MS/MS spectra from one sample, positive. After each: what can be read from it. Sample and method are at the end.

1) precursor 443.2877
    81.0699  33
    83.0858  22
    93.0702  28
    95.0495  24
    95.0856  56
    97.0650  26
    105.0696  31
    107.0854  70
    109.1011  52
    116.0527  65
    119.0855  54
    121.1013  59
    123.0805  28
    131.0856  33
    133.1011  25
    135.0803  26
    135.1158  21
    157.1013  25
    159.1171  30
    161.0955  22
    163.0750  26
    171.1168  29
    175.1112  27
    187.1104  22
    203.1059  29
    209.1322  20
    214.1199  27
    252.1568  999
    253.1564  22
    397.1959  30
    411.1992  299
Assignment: Low-mass fragments fit 121.1013 C9H13+, 119.0855 C9H11+, 109.1011 C8H13+, 107.0854 C8H11+, 95.0856 C7H11+. No formula scored well. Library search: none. Retention time: 7.9 min.

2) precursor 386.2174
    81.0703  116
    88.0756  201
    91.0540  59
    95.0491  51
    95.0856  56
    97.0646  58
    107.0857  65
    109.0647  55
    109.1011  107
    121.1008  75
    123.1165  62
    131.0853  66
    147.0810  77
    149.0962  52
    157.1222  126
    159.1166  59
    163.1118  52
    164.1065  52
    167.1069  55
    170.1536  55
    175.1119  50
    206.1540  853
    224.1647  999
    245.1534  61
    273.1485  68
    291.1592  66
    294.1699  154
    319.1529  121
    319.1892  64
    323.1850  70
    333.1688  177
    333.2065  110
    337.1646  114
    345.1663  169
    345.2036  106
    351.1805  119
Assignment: Low-mass fragments fit 157.1222 C9H17O2+, 131.0853 C10H11+, 123.1165 C9H15+, 121.1008 C9H13+, 109.1011 C8H13+, 107.0857 C8H11+, 88.0756 C4H10NO+, 81.0703 C6H9+. No formula scored well. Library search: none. Retention time: 7.9 min.

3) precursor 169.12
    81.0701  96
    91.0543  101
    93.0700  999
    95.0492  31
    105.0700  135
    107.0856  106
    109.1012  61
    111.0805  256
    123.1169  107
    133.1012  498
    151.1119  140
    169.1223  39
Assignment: Low-mass fragments fit 111.0805 C7H11O+, 93.0700 C7H9+. No formula scored well. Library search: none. Retention time: 7.9 min.

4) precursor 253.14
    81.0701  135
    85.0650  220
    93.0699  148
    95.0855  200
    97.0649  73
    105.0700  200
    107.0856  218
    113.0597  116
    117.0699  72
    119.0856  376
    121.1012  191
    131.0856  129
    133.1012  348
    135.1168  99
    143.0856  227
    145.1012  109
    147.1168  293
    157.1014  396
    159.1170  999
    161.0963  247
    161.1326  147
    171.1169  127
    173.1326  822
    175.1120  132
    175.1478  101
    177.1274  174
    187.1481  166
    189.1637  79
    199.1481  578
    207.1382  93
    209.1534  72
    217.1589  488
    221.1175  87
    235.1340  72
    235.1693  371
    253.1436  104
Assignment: Low-mass fragments fit 113.0597 C6H9O2+, 97.0649 C6H9O+, 95.0855 C7H11+, 85.0650 C5H9O+, 81.0701 C6H9+. No formula scored well. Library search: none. Retention time: 8.0 min.

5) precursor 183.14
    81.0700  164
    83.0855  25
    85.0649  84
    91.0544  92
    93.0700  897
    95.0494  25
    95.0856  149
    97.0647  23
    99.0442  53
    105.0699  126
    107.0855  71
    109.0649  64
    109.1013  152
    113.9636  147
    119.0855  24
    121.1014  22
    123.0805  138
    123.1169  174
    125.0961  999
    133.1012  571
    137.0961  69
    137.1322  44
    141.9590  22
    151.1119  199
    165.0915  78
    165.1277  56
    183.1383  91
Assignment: Low-mass fragments fit 165.1277 C11H17O+, 151.1119 C10H15O+, 109.1013 C8H13+, 109.0649 C7H9O+, 95.0856 C7H11+, 93.0700 C7H9+, 85.0649 C5H9O+, 81.0700 C6H9+. No formula scored well. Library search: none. Retention time: 8.0 min.

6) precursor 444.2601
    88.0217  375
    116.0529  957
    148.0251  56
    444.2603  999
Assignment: No formula scored well. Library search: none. Retention time: 8.0 min.

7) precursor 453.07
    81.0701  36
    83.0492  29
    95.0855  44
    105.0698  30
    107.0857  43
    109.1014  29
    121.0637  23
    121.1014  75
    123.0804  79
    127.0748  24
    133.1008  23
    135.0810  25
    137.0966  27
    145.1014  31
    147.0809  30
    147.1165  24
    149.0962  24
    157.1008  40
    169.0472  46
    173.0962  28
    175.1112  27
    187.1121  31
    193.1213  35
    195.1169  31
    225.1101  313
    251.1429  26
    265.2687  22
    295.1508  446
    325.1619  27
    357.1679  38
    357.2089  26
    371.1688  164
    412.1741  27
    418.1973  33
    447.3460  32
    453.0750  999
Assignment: Low-mass fragments fit 157.1008 C12H13+, 145.1014 C11H13+, 123.0804 C8H11O+, 121.1014 C9H13+, 107.0857 C8H11+, 105.0698 C8H9+, 95.0855 C7H11+, 81.0701 C6H9+. No formula scored well. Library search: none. Retention time: 8.0 min.

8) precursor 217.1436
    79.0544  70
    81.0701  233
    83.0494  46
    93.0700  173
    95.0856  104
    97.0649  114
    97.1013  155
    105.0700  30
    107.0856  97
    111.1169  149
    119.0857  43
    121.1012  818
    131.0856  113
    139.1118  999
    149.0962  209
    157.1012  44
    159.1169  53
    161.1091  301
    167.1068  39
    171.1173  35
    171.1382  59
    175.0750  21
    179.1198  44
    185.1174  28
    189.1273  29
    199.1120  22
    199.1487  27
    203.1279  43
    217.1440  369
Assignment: Low-mass fragments fit 171.1382 C10H19O2+, 139.1118 C9H15O+, 111.1169 C8H15+, 97.1013 C7H13+, 97.0649 C6H9O+, 95.0856 C7H11+, 81.0701 C6H9+. No formula scored well. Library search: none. Retention time: 8.1 min.

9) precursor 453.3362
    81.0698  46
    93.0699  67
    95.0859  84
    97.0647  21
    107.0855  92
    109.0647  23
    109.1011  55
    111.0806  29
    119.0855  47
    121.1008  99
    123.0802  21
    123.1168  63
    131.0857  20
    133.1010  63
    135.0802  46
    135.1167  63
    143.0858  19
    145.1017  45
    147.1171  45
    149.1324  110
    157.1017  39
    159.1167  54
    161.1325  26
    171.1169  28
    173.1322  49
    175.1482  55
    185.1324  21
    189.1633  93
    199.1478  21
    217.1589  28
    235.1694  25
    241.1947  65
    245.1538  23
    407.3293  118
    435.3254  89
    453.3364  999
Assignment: Low-mass fragments fit 149.1324 C11H17+, 135.1167 C10H15+, 133.1010 C10H13+, 123.1168 C9H15+, 121.1008 C9H13+, 107.0855 C8H11+, 95.0859 C7H11+, 93.0699 C7H9+. No formula scored well. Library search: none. Retention time: 8.1 min.

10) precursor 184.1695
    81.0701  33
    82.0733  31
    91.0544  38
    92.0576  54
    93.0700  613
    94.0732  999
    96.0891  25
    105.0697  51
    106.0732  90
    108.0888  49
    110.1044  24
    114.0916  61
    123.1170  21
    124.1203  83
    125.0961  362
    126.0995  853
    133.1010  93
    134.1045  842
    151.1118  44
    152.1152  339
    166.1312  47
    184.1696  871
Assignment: Low-mass fragments fit 125.0961 C8H13O+, 114.0916 C6H12NO+. No formula scored well. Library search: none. Retention time: 8.1 min.

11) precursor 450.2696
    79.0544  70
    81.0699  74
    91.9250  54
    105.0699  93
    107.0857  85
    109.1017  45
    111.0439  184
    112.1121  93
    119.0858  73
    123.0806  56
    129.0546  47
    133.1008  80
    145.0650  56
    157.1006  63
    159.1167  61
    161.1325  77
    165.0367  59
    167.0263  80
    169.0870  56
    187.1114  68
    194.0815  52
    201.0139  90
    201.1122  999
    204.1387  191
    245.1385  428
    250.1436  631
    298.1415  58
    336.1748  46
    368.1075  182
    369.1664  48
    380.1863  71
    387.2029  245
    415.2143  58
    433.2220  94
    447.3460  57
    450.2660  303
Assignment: Low-mass fragments fit 161.1325 C12H17+, 133.1008 C10H13+, 119.0858 C9H11+, 112.1121 C7H14N+, 111.0439 C6H7O2+, 107.0857 C8H11+, 105.0699 C8H9+, 81.0699 C6H9+. No formula scored well. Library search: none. Retention time: 8.1 min.

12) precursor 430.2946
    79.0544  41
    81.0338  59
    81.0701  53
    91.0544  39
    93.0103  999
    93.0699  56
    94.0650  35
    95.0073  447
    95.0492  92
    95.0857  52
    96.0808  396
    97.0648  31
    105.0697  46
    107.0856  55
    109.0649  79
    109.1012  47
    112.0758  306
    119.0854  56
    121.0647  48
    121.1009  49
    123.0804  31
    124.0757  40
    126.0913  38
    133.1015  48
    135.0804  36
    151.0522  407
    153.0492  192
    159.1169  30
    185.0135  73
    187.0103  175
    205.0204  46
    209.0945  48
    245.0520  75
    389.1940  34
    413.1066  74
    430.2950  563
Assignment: Low-mass fragments fit 119.0854 C9H11+, 112.0758 C6H10NO+, 109.0649 C7H9O+, 107.0856 C8H11+, 96.0808 C6H10N+, 95.0492 C6H7O+, 93.0699 C7H9+, 81.0338 C5H5O+. No formula scored well. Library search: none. Retention time: 8.2 min.

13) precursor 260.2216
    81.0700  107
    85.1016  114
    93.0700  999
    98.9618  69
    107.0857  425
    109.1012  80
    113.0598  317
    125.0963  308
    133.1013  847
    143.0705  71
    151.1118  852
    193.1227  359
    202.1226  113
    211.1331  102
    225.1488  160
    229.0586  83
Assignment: Low-mass fragments fit 85.1016 C6H13+. No formula scored well. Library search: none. Retention time: 8.2 min.

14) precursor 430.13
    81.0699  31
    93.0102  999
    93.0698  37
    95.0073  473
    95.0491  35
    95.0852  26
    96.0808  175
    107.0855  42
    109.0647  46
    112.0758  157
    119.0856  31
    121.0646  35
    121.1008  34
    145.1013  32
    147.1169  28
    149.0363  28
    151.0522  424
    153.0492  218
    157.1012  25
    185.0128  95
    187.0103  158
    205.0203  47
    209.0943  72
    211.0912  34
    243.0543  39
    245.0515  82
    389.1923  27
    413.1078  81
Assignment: Low-mass fragments fit 112.0758 C6H10NO+, 96.0808 C6H10N+. No formula scored well. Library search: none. Retention time: 8.2 min.

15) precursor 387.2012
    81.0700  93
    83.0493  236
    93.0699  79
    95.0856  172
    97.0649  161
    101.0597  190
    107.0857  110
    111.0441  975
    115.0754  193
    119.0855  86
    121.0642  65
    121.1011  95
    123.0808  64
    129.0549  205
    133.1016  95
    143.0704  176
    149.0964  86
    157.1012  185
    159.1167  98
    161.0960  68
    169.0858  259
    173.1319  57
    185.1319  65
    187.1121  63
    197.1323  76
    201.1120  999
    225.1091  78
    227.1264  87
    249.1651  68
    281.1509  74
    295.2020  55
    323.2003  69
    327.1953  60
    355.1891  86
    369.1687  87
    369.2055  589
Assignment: Low-mass fragments fit 157.1012 C12H13+, 143.0704 C7H11O3+, 129.0549 C6H9O3+, 115.0754 C6H11O2+, 111.0441 C6H7O2+, 101.0597 C5H9O2+, 95.0856 C7H11+, 83.0493 C5H7O+. No formula scored well. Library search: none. Retention time: 8.2 min.

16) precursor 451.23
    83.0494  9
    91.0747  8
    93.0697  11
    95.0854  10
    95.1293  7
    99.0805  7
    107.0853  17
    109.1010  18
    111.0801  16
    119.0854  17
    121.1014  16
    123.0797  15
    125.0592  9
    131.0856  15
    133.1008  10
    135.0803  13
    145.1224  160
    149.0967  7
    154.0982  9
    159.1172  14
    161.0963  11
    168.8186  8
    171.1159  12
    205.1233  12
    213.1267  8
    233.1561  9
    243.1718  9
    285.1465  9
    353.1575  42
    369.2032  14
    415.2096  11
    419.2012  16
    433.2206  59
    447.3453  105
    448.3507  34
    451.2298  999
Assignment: Low-mass fragments fit 159.1172 C12H15+, 145.1224 C8H17O2+, 135.0803 C9H11O+, 131.0856 C10H11+, 121.1014 C9H13+, 119.0854 C9H11+, 109.1010 C8H13+, 107.0853 C8H11+. No formula scored well. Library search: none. Retention time: 8.2 min.

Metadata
Source given for the study: environmental samples
Mass spectrometer: Q Exactive
Study design: Non-targeted LC-MS/MS of dissolved organic matter extracted from coral reef seawater collected during a cruise across several reef sites. The design compares reef water samples from different sites, with system blanks as controls.
This injection: setting: coral reef; material: coral reef seawater dissolved organic matter; extract: PPL solid phase extraction
Dataset: Coral Reef DOM - HRAMP
Keywords: Coral reef, DOM, Dissolved Organic Matter, Environmental Metabolomics
